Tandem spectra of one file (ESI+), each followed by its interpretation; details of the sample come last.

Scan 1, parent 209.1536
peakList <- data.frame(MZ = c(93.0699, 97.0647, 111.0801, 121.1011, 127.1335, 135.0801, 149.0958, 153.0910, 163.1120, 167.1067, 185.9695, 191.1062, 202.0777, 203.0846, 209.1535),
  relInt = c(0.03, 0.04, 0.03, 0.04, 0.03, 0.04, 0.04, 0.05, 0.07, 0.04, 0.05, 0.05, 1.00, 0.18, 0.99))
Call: Ion formula C13H21O2+; adduct and structure open. A better scan would help confirm this. Retention 6.6 min.

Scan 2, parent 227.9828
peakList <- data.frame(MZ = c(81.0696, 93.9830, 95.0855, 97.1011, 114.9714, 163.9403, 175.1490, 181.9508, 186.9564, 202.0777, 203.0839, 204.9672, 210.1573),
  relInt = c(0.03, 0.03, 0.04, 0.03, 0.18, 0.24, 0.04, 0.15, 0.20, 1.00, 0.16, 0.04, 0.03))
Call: Reads as inorganic or metal-containing ion. (p = 0.80). Retention 6.7 min.

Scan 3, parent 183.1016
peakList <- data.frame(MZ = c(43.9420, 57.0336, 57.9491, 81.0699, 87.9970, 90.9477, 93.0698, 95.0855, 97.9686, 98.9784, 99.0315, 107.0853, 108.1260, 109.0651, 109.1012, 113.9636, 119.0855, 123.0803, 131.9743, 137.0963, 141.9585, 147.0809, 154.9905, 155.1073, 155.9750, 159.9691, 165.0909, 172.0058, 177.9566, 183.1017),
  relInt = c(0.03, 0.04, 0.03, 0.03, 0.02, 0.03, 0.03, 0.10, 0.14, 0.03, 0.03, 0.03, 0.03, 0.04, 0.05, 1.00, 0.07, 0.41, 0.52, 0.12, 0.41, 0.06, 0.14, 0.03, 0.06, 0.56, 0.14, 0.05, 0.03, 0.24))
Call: Ion formula C10H15O3+; adduct and structure open. A better scan would help confirm this. Some main peaks are unassigned, so the spectrum may be mixed. Retention 6.7 min.

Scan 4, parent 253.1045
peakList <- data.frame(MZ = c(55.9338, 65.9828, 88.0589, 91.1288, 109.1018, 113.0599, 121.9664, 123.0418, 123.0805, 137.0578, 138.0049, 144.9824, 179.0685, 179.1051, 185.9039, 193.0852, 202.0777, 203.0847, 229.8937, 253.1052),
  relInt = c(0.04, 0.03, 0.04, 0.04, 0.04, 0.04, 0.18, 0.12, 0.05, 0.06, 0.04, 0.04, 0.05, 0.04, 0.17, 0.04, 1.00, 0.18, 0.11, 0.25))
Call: Ion formula probably C11H18NaO5+. Another ion of the same compound would help confirm this. Some main peaks are unassigned, so the spectrum may be mixed. Retention 6.7 min.

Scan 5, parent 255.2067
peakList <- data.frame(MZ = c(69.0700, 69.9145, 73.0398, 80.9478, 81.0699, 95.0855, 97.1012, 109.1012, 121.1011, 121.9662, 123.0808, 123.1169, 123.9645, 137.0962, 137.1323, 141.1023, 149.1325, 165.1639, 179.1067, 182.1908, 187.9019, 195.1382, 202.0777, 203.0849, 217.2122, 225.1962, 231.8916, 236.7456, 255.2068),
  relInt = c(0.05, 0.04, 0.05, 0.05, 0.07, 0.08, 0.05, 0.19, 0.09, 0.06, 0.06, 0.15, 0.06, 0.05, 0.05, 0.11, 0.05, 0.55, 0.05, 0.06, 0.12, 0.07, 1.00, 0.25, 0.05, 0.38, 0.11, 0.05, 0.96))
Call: Ion formula probably C14H27N2O2+. This spectrum alone may not be enough to confirm it. Retention 6.7 min.

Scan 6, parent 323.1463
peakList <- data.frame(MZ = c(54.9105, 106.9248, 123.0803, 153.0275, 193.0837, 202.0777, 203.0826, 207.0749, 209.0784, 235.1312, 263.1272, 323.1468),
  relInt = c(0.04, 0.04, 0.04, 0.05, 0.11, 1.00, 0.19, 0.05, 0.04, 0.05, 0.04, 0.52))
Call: Ion formula probably C15H24NaO6+. Some main peaks are unassigned, so the spectrum may be mixed. Retention 6.7 min.

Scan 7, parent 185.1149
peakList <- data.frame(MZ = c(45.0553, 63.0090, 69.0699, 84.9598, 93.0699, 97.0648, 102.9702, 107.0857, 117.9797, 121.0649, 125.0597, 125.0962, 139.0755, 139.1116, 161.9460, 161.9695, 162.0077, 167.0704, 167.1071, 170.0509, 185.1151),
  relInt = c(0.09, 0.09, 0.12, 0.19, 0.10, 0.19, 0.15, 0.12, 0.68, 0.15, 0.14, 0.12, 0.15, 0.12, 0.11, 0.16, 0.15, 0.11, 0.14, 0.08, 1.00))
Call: Unassigned. Retention 6.7 min.

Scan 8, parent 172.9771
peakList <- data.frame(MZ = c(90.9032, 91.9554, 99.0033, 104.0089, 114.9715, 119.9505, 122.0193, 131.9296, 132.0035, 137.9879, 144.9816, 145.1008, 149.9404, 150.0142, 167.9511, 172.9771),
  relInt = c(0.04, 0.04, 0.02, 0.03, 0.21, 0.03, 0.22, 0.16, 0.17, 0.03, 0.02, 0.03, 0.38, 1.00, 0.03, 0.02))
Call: Reads as inorganic or metal-containing ion. (p = 0.80). Retention 6.7 min.

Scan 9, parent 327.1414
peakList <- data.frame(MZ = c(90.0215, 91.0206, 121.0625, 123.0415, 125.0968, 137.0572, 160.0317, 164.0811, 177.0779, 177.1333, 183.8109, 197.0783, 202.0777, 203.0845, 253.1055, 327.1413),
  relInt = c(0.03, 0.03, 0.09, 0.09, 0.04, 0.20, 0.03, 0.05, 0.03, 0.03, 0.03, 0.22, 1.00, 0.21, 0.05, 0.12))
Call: Ion formula probably C14H24NaO7+. Some main peaks are unassigned, so the spectrum may be mixed. Retention 6.7 min.

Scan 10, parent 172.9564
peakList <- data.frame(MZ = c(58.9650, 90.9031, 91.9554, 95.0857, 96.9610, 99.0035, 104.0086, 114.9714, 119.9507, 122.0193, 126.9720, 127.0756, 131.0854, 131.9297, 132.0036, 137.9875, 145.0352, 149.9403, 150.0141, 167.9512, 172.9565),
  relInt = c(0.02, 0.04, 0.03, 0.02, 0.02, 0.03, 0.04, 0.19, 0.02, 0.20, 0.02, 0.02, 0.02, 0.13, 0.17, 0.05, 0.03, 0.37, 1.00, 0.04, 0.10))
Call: Reads as inorganic or metal-containing ion. (p = 0.80). Retention 6.8 min.

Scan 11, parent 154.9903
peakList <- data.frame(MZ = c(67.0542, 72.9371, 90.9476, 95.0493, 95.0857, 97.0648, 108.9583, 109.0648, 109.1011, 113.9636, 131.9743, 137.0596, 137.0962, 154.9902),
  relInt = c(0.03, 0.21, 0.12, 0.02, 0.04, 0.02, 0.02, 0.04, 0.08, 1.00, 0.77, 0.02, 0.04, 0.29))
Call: Reads as inorganic or metal-containing ion. (p = 0.80). Retention 6.8 min.

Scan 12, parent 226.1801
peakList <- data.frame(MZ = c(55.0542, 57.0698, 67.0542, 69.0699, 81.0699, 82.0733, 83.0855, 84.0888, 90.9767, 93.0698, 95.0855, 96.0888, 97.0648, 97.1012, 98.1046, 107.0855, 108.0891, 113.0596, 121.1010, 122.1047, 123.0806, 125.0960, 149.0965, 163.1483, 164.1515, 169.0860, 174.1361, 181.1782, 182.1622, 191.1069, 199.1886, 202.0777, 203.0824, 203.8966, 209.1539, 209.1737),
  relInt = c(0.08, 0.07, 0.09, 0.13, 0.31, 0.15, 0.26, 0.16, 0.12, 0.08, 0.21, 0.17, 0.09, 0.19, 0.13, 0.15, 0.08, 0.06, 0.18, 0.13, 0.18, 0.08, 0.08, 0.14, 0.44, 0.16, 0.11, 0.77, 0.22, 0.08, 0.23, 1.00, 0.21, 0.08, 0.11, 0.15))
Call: Ion formula probably C13H24NO2+. Some main peaks are unassigned, so the spectrum may be mixed. Retention 6.8 min.

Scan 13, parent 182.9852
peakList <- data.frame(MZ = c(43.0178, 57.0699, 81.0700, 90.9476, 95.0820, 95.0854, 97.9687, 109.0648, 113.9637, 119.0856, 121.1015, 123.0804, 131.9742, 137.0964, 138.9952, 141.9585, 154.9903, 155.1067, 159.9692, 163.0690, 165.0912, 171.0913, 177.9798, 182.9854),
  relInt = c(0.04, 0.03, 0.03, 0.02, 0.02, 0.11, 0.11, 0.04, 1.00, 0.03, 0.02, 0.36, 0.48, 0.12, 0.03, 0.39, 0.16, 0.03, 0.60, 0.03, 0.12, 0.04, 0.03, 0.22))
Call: Precursor loses CO to 154.9903. Retention 6.8 min.

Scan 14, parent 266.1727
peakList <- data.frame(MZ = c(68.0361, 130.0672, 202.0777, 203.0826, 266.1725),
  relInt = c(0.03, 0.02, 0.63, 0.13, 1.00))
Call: Ion formula C13H25NNaO3+; adduct and structure open. Another ion of the same compound would help confirm this. Retention 6.9 min.

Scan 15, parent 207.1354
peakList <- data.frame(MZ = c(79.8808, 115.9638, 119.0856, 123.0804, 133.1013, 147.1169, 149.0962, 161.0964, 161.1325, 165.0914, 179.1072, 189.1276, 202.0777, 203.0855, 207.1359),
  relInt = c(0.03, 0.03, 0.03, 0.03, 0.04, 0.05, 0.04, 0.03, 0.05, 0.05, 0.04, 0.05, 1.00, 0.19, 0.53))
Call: Ion formula probably C11H20NaO2+. Another ion of the same compound would help confirm this. Some main peaks are unassigned, so the spectrum may be mixed. Retention 6.9 min.

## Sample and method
Instrument: Orbitrap Exploris 480
Study design: An interlaboratory ring trial of LC-MS/MS on dissolved organic matter (DOM) from seawater mixed with a Synechococcus algal extract at defined proportions. The design compares sample mixes of marine DOM and algal extract, with blanks and QC mixes, to test reproducibility across laboratories.
Run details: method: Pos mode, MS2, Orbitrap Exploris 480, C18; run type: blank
Title: DOM Interlab Ring Trial LCMS - Lab 26
MassIVE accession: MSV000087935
